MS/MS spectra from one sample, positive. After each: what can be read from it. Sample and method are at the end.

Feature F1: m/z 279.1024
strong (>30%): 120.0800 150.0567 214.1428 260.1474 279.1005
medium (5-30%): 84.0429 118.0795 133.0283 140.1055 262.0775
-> Ion formula C10H19N2O5S+; adduct and structure open. A better scan would help confirm this. Retention time: 74 s.

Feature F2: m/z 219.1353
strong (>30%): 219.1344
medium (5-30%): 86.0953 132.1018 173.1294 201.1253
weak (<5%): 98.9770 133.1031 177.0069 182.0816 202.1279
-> Ion formula C9H19N2O4+; adduct and structure open. A better scan would help confirm this. Retention time: 75 s.

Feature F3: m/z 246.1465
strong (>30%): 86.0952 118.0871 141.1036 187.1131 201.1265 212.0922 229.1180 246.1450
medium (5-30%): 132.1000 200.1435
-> Ion formula C10H20N3O4+; adduct and structure open. A better scan would help confirm this. Retention time: 75 s.

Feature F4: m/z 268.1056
strong (>30%): 120.0807 [C8H10N+] 152.0565 [C5H6N5O+]
medium (5-30%): 137.0454 [C5H5N4O+] 153.0567 249.1260
weak (<5%): 90.0554 [C3H8NO2+] 121.0861 138.0533 166.0889 258.1295
-> Tentatively 2'-Deoxyguanosine, N=c1nc(O)c2ncn(C3CC(O)C(CO)O3)c2[nH]1 (C10H13N5O4, [M+H]+). Retention time: 75 s.
Ranked candidates for C10H13N5O4 [M+H]+: 2'-Deoxyguanosine, N=c1nc(O)c2ncn(C3CC(O)C(CO)O3)c2[nH]1, p=0.56; Nc1nc(=O)c2ncn(C3OC(CO)CC3O)c2[nH]1, p=0.04; not listed, p=0.40

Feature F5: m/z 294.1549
strong (>30%): 120.0806 [C8H10N+] 230.1385 [C11H20NO4+ loss of CH2O2 + H2O] 276.1448 [C12H22NO6+ loss of H2O]
medium (5-30%): 121.0831 128.1065 [C7H14NO+] 136.0759 [C8H10NO+] 210.1140 258.1388 277.1537 294.1539 [C12H24NO7+ precursor]
-> Ion C12H24NO7+, likely [M+H]+ of C12H23NO7; structure open. Retention time: 75 s.

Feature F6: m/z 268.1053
strong (>30%): 120.0802 [C8H10N+] 152.0570 [C5H6N5O+]
medium (5-30%): 121.0835 135.0275 136.0598 [C4H10NO4+] 137.0468 [C7H7NO2+•] 153.0614 249.1272
weak (<5%): 228.1230 250.1320
-> Tentatively 2'-Deoxyguanosine, N=c1nc(O)c2ncn(C3CC(O)C(CO)O3)c2[nH]1 (C10H13N5O4, [M+H]+). Retention time: 76 s.
Ranked candidates for C10H13N5O4 [M+H]+: 2'-Deoxyguanosine, N=c1nc(O)c2ncn(C3CC(O)C(CO)O3)c2[nH]1, p=0.56; Nc1nc(=O)c2ncn(C3OC(CO)CC3O)c2[nH]1, p=0.04; not listed, p=0.40

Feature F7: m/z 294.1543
strong (>30%): 120.0807 [C8H10N+] 132.1042 276.1443 [C12H22NO6+ loss of H2O] 277.1452 294.1526
medium (5-30%): 86.0957 [C5H12N+] 166.0902 230.1393 [C11H20NO4+ loss of CH2O2 + H2O] 258.1327 [C12H20NO5+ loss of 2 H2O] 277.1133
-> Ion C12H24NO7+, likely [M+H]+ of C12H23NO7; structure open. A better scan would help confirm this. Retention time: 76 s.

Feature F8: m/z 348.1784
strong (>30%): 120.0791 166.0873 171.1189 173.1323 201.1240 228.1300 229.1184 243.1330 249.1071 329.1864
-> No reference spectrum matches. Formula: undetermined. Fragments with one fitting formula: 173.1323 C13H17+. Retention time: 76 s.

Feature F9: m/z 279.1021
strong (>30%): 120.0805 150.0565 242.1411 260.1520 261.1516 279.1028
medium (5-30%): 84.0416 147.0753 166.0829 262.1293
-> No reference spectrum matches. Formula: undetermined. Fragments with one fitting formula: 120.0805 C8H10N+. Possible markers: 120.0805 (phenylalanine immonium). Retention time: 77 s.

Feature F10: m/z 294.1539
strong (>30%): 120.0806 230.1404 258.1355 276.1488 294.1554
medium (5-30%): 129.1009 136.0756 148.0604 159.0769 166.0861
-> Ion formula probably C12H24NO7+. A better scan would help confirm this. Retention time: 77 s.

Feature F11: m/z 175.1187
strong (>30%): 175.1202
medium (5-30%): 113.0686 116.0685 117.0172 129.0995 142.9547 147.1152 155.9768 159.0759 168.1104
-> Ion formula probably C6H15N4O2+. This spectrum alone may not be enough to confirm it. Retention time: 77 s.

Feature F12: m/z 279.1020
strong (>30%): 120.0809 [C8H10N+] 150.0575 [C5H12NO2S+] 242.1372 260.1509 279.1024 [C10H19N2O5S+ precursor]
medium (5-30%): 84.0412 104.0498 [C7H6N+] 130.0505 [C5H8NO3+] 214.1455 261.1545
-> Tentatively gamma-Glutamylmethionine, CSCCC(NC(=O)CCC(N)C(=O)O)C(=O)O (C10H18N2O5S, [M+H]+). Class: Carboxylic acids and derivatives. A better scan would help confirm this. Retention time: 78 s.
Ranked candidates for C10H18N2O5S [M+H]+: gamma-Glutamylmethionine, CSCCC(NC(=O)CCC(N)C(=O)O)C(=O)O, p=0.54; not listed, p=0.46

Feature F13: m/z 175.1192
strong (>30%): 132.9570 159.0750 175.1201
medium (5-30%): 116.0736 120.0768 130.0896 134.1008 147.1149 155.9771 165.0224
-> Ion formula probably C6H15N4O2+. This spectrum alone may not be enough to confirm it. Retention time: 78 s.

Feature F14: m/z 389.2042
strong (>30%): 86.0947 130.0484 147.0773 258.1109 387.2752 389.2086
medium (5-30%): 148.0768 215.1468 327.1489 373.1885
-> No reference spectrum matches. Formula: undetermined. Retention time: 78 s.

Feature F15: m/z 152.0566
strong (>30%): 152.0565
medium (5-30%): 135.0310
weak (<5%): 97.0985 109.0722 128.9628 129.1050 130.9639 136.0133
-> Ion formula probably C5H6N5O+. Possibly formed in the source. Retention time: 79 s.

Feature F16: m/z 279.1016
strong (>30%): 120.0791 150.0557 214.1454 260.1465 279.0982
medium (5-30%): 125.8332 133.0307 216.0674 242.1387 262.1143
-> Ion formula probably C10H19N2O5S+. A better scan would help confirm this. Retention time: 79 s.

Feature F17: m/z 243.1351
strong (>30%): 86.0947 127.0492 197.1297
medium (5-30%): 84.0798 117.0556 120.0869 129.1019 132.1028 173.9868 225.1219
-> Ion formula probably C11H19N2O4+. Retention time: 79 s.

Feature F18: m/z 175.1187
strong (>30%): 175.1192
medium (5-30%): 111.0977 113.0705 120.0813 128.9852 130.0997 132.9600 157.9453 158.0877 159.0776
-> Ion formula probably C6H15N4O2+. This spectrum alone may not be enough to confirm it. Retention time: 79 s.

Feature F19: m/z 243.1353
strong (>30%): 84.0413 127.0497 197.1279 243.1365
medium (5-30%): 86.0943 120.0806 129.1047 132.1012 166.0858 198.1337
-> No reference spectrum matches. Formula: undetermined. Precursor loses CH2O2 to 197.1279. Fragments with one fitting formula: 127.0497 C5H7N2O2+, 120.0806 C8H10N+. Possible markers: 120.0806 (phenylalanine immonium). Retention time: 80 s.

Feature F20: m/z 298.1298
strong (>30%): 262.1068 [C14H16NO4+ loss of 2 H2O] 280.1184 [C14H18NO5+ loss of H2O]
medium (5-30%): 110.0733 120.0777 131.0594 166.0743 166.0894 234.1151 281.1217 296.1306
-> Ion formula C14H20NO6+; adduct and structure open. A better scan would help confirm this. Retention time: 81 s.

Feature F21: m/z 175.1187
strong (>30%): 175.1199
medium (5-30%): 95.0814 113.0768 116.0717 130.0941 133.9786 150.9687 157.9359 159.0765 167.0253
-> Ion formula probably C6H15N4O2+. Retention time: 82 s.

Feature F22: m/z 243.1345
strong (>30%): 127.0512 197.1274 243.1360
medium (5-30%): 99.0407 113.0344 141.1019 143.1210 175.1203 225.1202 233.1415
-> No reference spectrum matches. Formula: undetermined. Precursor loses CH2O2 to 197.1274. Fragments with one fitting formula: 113.0344 C4H5N2O2+. Retention time: 82 s.

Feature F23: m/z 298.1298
strong (>30%): 120.0817 262.1074 [C14H16NO4+ loss of 2 H2O] 280.1187 [C14H18NO5+ loss of H2O]
medium (5-30%): 91.0523 166.0780 [C13H10+•] 234.1115 [C13H16NO3+ loss of CH2O2 + H2O] 235.1131 263.1102 281.1216 298.1275 [C14H20NO6+ precursor]
-> Ion formula probably C14H20NO6+. Retention time: 82 s.
Ranked candidates for C14H19NO6 [M+H]+: CC1=C(C(=O)O)C(CCCCC(=O)O)C(C(=O)O)=C(C)N1, p=0.10; not listed, p=0.90

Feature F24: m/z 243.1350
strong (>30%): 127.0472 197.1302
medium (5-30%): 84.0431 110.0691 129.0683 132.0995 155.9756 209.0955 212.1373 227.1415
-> Ion formula probably C11H19N2O4+. A better scan would help confirm this. Much of the strong signal is not assigned to this ion. Retention time: 83 s.

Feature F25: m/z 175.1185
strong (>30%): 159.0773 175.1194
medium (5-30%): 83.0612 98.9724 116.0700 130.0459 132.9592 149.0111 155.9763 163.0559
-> Ion formula probably C6H15N4O2+. This spectrum alone may not be enough to confirm it. Retention time: 83 s.

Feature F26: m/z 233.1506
strong (>30%): 233.1501 [C10H21N2O4+ precursor]
medium (5-30%): 132.1015 [C6H14NO2+] 187.1437 [C9H19N2O2+ loss of CH2O2] 215.1411
weak (<5%): 86.0954 [C5H12N+] 169.1348 173.0777 188.1491 192.9799 198.0920
-> Ion C10H21N2O4+, likely [M+H]+ of C10H20N2O4; structure open. Class: Carboxylic acids and derivatives. Retention time: 83 s.
Ranked candidates for C10H20N2O4 [M+H]+: 2-[(3-amino-2-hydroxybutanoyl)amino]-4-methylpentanoic acid, CC(C)CC(NC(=O)C(O)C(C)N)C(=O)O, p=0.09; Threonylleucine, CC(C)CC(NC(=O)C(N)C(C)O)C(=O)O, p=0.05; not listed, p=0.86

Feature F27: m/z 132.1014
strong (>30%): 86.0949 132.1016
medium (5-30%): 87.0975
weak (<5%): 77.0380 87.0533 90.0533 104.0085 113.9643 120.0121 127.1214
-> Ion formula probably C6H14NO2+. A better scan would help confirm this. Retention time: 84 s.

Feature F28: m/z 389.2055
strong (>30%): 86.0944 130.0507 [C5H8NO3+] 147.0743 215.1401 [C10H19N2O3+] 371.1915 [C16H27N4O6+ loss of H2O] 389.2015 [C16H29N4O7+ precursor]
medium (5-30%): 171.1133 [C8H15N2O2+] 189.1220 [C8H17N2O3+] 241.0806 [C10H13N2O5+] 387.1807
-> Ion formula probably C16H29N4O7+. A better scan would help confirm this. Retention time: 84 s.
Ranked candidates for C16H28N4O7 [M+H]+: Leu-Glu-Gln, CC(C)CC(N)C(=O)NC(CCC(=O)O)C(=O)NC(CCC(N)=O)C(=O)O, p=0.09; Ile-Glu-Gln, CCC(C)C(N)C(=O)NC(CCC(=O)O)C(=O)NC(CCC(N)=O)C(=O)O, p=0.05; not listed, p=0.86

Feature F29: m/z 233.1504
strong (>30%): 233.1500 [C10H21N2O4+ precursor]
medium (5-30%): 86.0955 [C5H12N+] 132.1004 187.1441 [C9H19N2O2+ loss of CH2O2] 215.1385 [C10H19N2O3+ loss of H2O]
weak (<5%): 84.0786 85.0267 120.0821 129.1011 169.1342 [C9H17N2O+ loss of CH2O2 + H2O]
-> Ion C10H21N2O4+, likely [M+H]+ of C10H20N2O4; structure open. Retention time: 85 s.
Ranked candidates for C10H20N2O4 [M+H]+: 2-[(3-amino-2-hydroxybutanoyl)amino]-4-methylpentanoic acid, CC(C)CC(NC(=O)C(O)C(C)N)C(=O)O, p=0.09; Threonylleucine, CC(C)CC(NC(=O)C(N)C(C)O)C(=O)O, p=0.06; Thr-Ile, CCC(C)C(NC(=O)C(N)C(C)O)C(=O)O, p=0.04; not listed, p=0.81

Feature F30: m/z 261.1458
strong (>30%): 197.1286 [C10H17N2O2+ loss of CH2O2 + H2O] 243.1347 [C11H19N2O4+ loss of H2O]
medium (5-30%): 84.0434 [C4H6NO+] 86.0941 132.1017 [C6H14NO2+] 142.0320 198.1320 242.1491 244.1387 261.1463 [C11H21N2O5+ precursor]
-> Ion C11H21N2O5+, likely [M+H]+ of C11H20N2O5; structure open. A better scan would help confirm this. Retention time: 85 s.
Ranked candidates for C11H20N2O5 [M+H]+: gamma-Glutamylleucine, CC(C)CC(NC(=O)CCC(N)C(=O)O)C(=O)O, p=0.11; not listed, p=0.89

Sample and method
Species: Mus musculus
Instrument: maXis
Sample: strain: C57Bl/6; health: obese no IgA; time: 6 months; extract: ethanol-water (9:1); treatment: high-fat diet; genotype: Iga knockout; material: feces; antibiotics: none; method: reverse phase C18, ESI positive, maXis Impact HD
Study: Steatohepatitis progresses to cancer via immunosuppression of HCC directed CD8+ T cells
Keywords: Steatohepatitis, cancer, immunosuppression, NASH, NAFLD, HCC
